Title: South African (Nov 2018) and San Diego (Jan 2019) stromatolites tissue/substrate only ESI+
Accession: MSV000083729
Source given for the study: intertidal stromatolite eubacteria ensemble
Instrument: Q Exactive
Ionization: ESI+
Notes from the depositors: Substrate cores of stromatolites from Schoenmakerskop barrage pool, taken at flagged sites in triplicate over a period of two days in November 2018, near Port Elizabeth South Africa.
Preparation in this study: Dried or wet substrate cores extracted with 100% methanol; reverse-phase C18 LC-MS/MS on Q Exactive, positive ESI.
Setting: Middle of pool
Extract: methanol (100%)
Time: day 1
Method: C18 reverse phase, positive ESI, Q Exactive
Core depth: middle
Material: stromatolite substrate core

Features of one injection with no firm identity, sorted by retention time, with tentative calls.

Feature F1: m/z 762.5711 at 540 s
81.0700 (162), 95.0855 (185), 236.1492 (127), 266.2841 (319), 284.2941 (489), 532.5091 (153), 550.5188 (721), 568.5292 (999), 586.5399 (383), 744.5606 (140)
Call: Likely formula C41H79NO11 ([M+H]+, ion C41H80NO11+). Confidence 0.80.
Fragment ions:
m/z 744.5606 C41H78NO10+ loss of H2O
m/z 586.5399 C35H72NO5+ loss of C6H8O6
m/z 568.5292 C35H70NO4+ loss of C6H10O7
m/z 550.5188 C35H68NO3+
m/z 532.5091 C35H66NO2+
m/z 284.2941 C18H38NO+
m/z 266.2841 C18H36N+
m/z 236.1492 C10H22NO5+
m/z 95.0855 C7H11+
m/z 81.0700 C6H9+

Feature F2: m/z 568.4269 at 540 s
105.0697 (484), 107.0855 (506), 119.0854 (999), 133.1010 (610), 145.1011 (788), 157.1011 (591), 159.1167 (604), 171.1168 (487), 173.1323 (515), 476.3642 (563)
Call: By mass alone: 173.1323 C13H17+, 171.1168 C13H15+, 159.1167 C12H15+, 157.1011 C12H13+, 145.1011 C11H13+, 133.1010 C10H13+, 119.0854 C9H11+, 107.0855 C8H11+, 105.0697 C8H9+. Formula candidates: C36H59NO2P+ 0.14.

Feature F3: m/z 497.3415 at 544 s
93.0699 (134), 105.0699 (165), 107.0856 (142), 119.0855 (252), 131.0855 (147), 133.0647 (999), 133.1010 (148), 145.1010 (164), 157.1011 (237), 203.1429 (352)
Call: [M+H]+ of C35H44O2; a weak lead is CC(C=O)=CC=CC(C)=CC=CC(C)=CC=CC=C(C)C=CC=C(C)C=CC1=C(C)C(=O)CCC1(C)C or something close to it. Confidence 0.52.
Candidates, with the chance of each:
CC(C=O)=CC=CC(C)=CC=CC(C)=CC=CC=C(C)C=CC=C(C)C=CC1=C(C)C(=O)CCC1(C)C as [M+H]+ 0.26
CC(C=CC=C(C)C=CC(=O)C(C)(C)O)=CC=CC=C(C)C=CC=C(C)C=CC1=C(C)C(=O)CCC1(C)C as [M+H-H2O]+ 0.05
CC(=O)C=CC=CC(C)=CC=CC(C)=CC=CC=C(C)C=CC=C(C)C=CC1=C(C)C(=O)CCC1(C)C as [M+H]+ (in silico) 0.05
not listed 0.64
Fragment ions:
m/z 203.1429 C14H19O+
m/z 157.1011 C12H13+
m/z 145.1010 C11H13+
m/z 133.1010 C10H13+
m/z 133.0647 C9H9O+
m/z 131.0855 C10H11+
m/z 119.0855 C9H11+
m/z 107.0856 C8H11+
m/z 105.0699 C8H9+
m/z 93.0699 C7H9+

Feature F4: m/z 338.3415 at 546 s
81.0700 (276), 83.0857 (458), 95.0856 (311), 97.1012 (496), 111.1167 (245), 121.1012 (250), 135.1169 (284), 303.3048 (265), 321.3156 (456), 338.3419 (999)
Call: Likely formula C22H43NO ([M+H]+, ion C22H44NO+). Likely class: Fatty Acyls. Confidence 0.97.
Fragment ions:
m/z 338.3419 C22H44NO+ precursor
m/z 321.3156 C22H41O+ loss of NH3
m/z 303.3048 C22H39+ loss of H2O + NH3
m/z 135.1169 C10H15+
m/z 121.1012 C9H13+
m/z 111.1167 C8H15+
m/z 97.1012 C7H13+
m/z 95.0856 C7H11+
m/z 83.0857 C6H11+
m/z 81.0700 C6H9+

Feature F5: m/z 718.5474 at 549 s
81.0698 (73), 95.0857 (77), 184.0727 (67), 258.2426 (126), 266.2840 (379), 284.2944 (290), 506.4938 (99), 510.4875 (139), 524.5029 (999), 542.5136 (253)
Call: [M+H]+ of C39H75NO10; a weak lead is CCCCCCCCCCCCCCCC(O)C(COC1OC(C(=O)O)C(O)C(O)C1O)NC(=O)C(O)CCCCCCCCCCCCC or something close to it. Confidence 0.53.
Candidates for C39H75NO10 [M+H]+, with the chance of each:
CCCCCCCCCCCCCCCC(O)C(COC1OC(C(=O)O)C(O)C(O)C1O)NC(=O)C(O)CCCCCCCCCCCCC 0.53
not listed 0.47
Fragment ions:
m/z 542.5136 C33H68NO4+ loss of C6H8O6
m/z 524.5029 C33H66NO3+ loss of C6H10O7
m/z 510.4875 C32H64NO3+
m/z 506.4938 C33H64NO2+
m/z 284.2944 C18H38NO+
m/z 266.2840 C18H36N+
m/z 258.2426 C15H32NO2+
m/z 95.0857 C7H11+
m/z 81.0698 C6H9+

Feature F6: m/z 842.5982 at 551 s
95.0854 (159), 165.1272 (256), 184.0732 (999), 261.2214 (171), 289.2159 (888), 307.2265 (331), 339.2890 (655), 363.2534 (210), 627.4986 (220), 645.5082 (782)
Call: By mass alone: 165.1272 C11H17O+, 95.0854 C7H11+.

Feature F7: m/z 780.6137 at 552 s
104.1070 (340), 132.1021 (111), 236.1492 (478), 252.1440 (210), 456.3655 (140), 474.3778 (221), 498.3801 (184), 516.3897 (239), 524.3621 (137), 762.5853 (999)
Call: By mass alone: 132.1021 C6H14NO2+, 104.1070 C5H14NO+. Often a marker: 104.1070 (choline); isomers are possible.

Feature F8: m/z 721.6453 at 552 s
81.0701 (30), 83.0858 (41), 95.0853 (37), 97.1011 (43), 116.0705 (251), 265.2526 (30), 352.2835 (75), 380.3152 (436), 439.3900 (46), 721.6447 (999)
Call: Formula candidates: C44H85N2O5+ 0.55. If C44H85N2O5+: peaks explained: 439.3900 C26H51N2O3+, 380.3152 C23H42NO3+, 352.2835 C21H38NO3+, 265.2526 C18H33O+, 116.0705 C5H10NO2+, 97.1011 C7H13+, 95.0853 C7H11+, 83.0858 C6H11+, 81.0701 C6H9+.

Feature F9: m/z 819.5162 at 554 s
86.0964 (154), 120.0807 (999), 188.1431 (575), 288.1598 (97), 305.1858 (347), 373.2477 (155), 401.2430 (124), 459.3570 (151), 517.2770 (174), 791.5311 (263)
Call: By mass alone: 120.0807 C8H10N+, 86.0964 C5H12N+. Often a marker: 120.0807 (phenylalanine immonium), 86.0964 (leucine or isoleucine immonium); isomers are possible.

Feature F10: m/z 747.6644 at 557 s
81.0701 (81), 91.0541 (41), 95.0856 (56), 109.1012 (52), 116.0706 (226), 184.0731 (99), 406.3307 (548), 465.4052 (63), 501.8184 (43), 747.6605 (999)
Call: By mass alone: 116.0706 C5H10NO2+, 109.1012 C8H13+, 95.0856 C7H11+, 91.0541 C7H7+, 81.0701 C6H9+.

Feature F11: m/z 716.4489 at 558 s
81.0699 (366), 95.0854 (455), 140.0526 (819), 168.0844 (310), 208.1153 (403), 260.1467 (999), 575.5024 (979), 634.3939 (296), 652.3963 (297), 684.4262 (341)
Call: By mass alone: 95.0854 C7H11+, 81.0699 C6H9+.

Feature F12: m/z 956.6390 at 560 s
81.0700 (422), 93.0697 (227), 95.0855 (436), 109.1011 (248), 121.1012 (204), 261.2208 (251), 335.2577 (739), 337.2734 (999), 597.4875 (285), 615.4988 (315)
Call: By mass alone: 121.1012 C9H13+, 109.1011 C8H13+, 95.0855 C7H11+, 93.0697 C7H9+, 81.0700 C6H9+.

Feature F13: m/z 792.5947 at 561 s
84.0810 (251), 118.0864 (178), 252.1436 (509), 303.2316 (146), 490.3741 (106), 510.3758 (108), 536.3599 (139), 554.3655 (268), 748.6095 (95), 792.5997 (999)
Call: By mass alone: 118.0864 C5H12NO2+, 84.0810 C5H10N+. Often a marker: 84.0810 (lysine or pipecolate immonium); isomers are possible.

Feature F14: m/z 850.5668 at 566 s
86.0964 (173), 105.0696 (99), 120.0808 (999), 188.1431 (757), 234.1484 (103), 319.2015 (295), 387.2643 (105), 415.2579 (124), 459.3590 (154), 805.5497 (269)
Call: Ion formula probably C48H76N5O8+. Another ion of the same compound would help confirm this. Confidence 0.55.
Fragment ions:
m/z 805.5497 C47H73N4O7+ loss of CH3NO
m/z 459.3590 C28H47N2O3+
m/z 415.2579 C24H35N2O4+
m/z 387.2643 C23H35N2O3+
m/z 319.2015 C18H27N2O3+
m/z 234.1484 C14H20NO2+
m/z 188.1431 C13H18N+
m/z 120.0808 C8H10N+
m/z 105.0696 C8H9+
m/z 86.0964 C5H12N+

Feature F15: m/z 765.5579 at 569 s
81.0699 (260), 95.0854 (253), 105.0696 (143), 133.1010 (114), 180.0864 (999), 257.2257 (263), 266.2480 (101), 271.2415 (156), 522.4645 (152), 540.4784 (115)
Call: By mass alone: 133.1010 C10H13+, 105.0696 C8H9+, 95.0854 C7H11+, 81.0699 C6H9+.

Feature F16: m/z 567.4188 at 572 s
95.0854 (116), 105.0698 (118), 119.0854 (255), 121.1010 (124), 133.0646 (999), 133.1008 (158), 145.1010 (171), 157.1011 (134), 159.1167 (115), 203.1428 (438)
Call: [M+H]+ of C40H54O2; a weak lead is 4'-hydroxyechinenone, CC(C=CC=C(C)C=CC1=C(C)C(=O)CCC1(C)C)=CC=CC=C(C)C=CC=C(C)C=CC1=C(C)C(O)CCC1(C)C or something close to it. Likely class: Prenol lipids. Confidence 0.51.
Candidates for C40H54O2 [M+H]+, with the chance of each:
3'-Hydroxyechinenone, CC(C=CC=C(C)C=CC1=C(C)CC(O)CC1(C)C)=CC=CC=C(C)C=CC=C(C)C=CC1=C(C)C(=O)CCC1(C)C 0.17
4'-hydroxyechinenone, CC(C=CC=C(C)C=CC1=C(C)C(=O)CCC1(C)C)=CC=CC=C(C)C=CC=C(C)C=CC1=C(C)C(O)CCC1(C)C 0.10
CC(C=CC=C(C)C=CC1=C(C)C(=O)CCC1(C)C)=CC=CC=C(C)C=CC=C(C)C=CC1=C(C)CCC(O)C1(C)C 0.04
not listed 0.69
Fragment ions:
m/z 203.1428 C14H19O+
m/z 159.1167 C12H15+
m/z 157.1011 C12H13+
m/z 145.1010 C11H13+
m/z 133.1008 C10H13+
m/z 133.0646 C9H9O+
m/z 121.1010 C9H13+
m/z 119.0854 C9H11+
m/z 105.0698 C8H9+
m/z 95.0854 C7H11+

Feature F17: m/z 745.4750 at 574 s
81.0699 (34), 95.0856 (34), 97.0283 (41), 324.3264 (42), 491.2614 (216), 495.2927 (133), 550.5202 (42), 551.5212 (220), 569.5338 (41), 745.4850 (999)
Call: By mass alone: 97.0283 C5H5O2+, 95.0856 C7H11+, 81.0699 C6H9+.

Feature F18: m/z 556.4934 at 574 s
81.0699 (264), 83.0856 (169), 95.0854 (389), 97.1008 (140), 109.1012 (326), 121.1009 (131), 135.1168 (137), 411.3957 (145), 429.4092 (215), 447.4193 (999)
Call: Ion formula probably C33H66NO5+.
Fragment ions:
m/z 447.4193 C30H55O2+ loss of C3H11NO3
m/z 429.4092 C30H53O+ loss of C3H13NO4
m/z 135.1168 C10H15+
m/z 121.1009 C9H13+
m/z 109.1012 C8H13+
m/z 97.1008 C7H13+
m/z 95.0854 C7H11+
m/z 83.0856 C6H11+
m/z 81.0699 C6H9+

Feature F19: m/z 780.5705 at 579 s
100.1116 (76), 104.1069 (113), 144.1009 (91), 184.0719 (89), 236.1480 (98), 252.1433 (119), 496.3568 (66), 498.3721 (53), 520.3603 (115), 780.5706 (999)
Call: By mass alone: 104.1069 C5H14NO+, 100.1116 C6H14N+. Often a marker: 104.1069 (choline); isomers are possible.

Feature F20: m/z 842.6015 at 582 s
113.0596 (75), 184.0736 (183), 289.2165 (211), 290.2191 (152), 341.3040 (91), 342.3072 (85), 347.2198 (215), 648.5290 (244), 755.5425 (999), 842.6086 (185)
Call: By mass alone: 113.0596 C6H9O2+.

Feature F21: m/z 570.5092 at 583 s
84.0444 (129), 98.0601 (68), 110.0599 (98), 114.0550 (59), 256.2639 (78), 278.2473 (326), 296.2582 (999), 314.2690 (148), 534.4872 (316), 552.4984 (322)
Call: Tentatively the lipid Cer 34:1;O4 (C34H67NO5, [M+H]+). Confidence 0.82.
Fragment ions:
m/z 552.4984 C34H66NO4+ loss of H2O
m/z 534.4872 C34H64NO3+ loss of 2 H2O
m/z 314.2690 C18H36NO3+
m/z 296.2582 C18H34NO2+
m/z 278.2473 C18H32NO+
m/z 256.2639 C16H34NO+
m/z 114.0550 C5H8NO2+
m/z 110.0599 C6H8NO+
m/z 98.0601 C5H8NO+
m/z 84.0444 C4H6NO+

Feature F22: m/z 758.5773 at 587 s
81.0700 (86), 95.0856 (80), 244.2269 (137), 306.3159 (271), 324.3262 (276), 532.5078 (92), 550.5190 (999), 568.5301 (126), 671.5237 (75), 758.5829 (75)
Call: Formula candidates: C42H80NO10+ 0.87. If right, neutral C42H79NO10, [M+H]+. If C42H80NO10+: assigned ions: 568.5301 C35H70NO4+, 550.5190 C35H68NO3+, 532.5078 C35H66NO2+, 324.3262 C21H42NO+, 306.3159 C21H40N+, 244.2269 C14H30NO2+, 95.0856 C7H11+, 81.0700 C6H9+.

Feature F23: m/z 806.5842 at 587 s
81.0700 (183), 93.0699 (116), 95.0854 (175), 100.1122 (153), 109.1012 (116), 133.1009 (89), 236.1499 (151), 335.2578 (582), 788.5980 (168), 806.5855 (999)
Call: By mass alone: 133.1009 C10H13+, 109.1012 C8H13+, 100.1122 C6H14N+, 95.0854 C7H11+, 93.0699 C7H9+, 81.0700 C6H9+.

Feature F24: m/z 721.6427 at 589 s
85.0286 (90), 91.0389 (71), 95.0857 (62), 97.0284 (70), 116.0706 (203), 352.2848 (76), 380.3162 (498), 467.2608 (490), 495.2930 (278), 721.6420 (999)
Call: By mass alone: 116.0706 C5H10NO2+, 97.0284 C5H5O2+, 95.0857 C7H11+, 91.0389 C3H7O3+, 85.0286 C4H5O2+.

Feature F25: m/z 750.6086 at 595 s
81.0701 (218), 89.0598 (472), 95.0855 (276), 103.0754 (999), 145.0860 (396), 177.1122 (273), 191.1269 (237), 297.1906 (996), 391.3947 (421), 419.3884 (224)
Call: Likely formula C41H80O10 ([M+NH4]+, ion C41H84NO10+). Confidence 0.81.
Fragment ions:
m/z 391.3947 C27H51O+
m/z 297.1906 C13H29O7+
m/z 191.1269 C9H19O4+
m/z 145.0860 C7H13O3+
m/z 103.0754 C5H11O2+
m/z 95.0855 C7H11+
m/z 81.0701 C6H9+

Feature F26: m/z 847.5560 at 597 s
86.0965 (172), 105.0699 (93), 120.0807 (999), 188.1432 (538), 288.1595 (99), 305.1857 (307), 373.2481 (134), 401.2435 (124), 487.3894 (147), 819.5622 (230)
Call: Precursor loses CO to 819.5622. By mass alone: 120.0807 C8H10N+, 105.0699 C8H9+, 86.0965 C5H12N+. Often a marker: 120.0807 (phenylalanine immonium), 86.0965 (leucine or isoleucine immonium); isomers are possible.

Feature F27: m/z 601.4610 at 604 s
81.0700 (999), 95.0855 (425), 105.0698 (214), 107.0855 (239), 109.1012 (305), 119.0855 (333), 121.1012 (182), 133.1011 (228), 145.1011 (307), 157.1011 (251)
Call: Formula candidates: C41H61O3+ 0.75; C33H65N2O5S+ 0.08. If right, neutral C41H60O3, [M+H]+. If C41H61O3+: fragments: 157.1011 C12H13+, 145.1011 C11H13+, 133.1011 C10H13+, 121.1012 C9H13+, 119.0855 C9H11+, 109.1012 C8H13+, 107.0855 C8H11+, 105.0698 C8H9+, 95.0855 C7H11+, 81.0700 C6H9+.

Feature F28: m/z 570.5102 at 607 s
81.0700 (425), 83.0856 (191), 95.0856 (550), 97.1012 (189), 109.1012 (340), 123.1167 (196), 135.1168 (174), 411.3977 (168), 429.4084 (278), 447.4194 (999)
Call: By mass alone: 135.1168 C10H15+, 123.1167 C9H15+, 109.1012 C8H13+, 97.1012 C7H13+, 95.0856 C7H11+, 83.0856 C6H11+, 81.0700 C6H9+. Formula candidates: C34H68NO5+ 0.23.

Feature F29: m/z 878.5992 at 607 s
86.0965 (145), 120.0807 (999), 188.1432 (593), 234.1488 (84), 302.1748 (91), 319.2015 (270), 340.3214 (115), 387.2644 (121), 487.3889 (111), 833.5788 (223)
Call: Ion formula probably C50H80N5O8+. Another ion of the same compound would help confirm this. Confidence 0.77.
Fragment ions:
m/z 833.5788 C49H77N4O7+ loss of CH3NO
m/z 487.3889 C30H51N2O3+
m/z 387.2644 C23H35N2O3+
m/z 340.3214 C21H42NO2+
m/z 319.2015 C18H27N2O3+
m/z 302.1748 C18H24NO3+
m/z 234.1488 C14H20NO2+
m/z 188.1432 C13H18N+
m/z 120.0807 C8H10N+
m/z 86.0965 C5H12N+

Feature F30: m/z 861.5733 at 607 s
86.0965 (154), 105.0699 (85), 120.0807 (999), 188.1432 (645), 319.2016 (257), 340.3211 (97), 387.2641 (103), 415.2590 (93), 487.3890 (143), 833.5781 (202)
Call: Likely formula C50H76N4O8 ([M+H]+, ion C50H77N4O8+). Likely class: Peptidomimetics. Confidence 0.82.
Fragment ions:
m/z 833.5781 C49H77N4O7+ loss of CO
m/z 487.3890 C30H51N2O3+
m/z 415.2590 C24H35N2O4+
m/z 387.2641 C23H35N2O3+
m/z 340.3211 C21H42NO2+
m/z 319.2016 C18H27N2O3+
m/z 188.1432 C13H18N+
m/z 120.0807 C8H10N+
m/z 105.0699 C8H9+
m/z 86.0965 C5H12N+
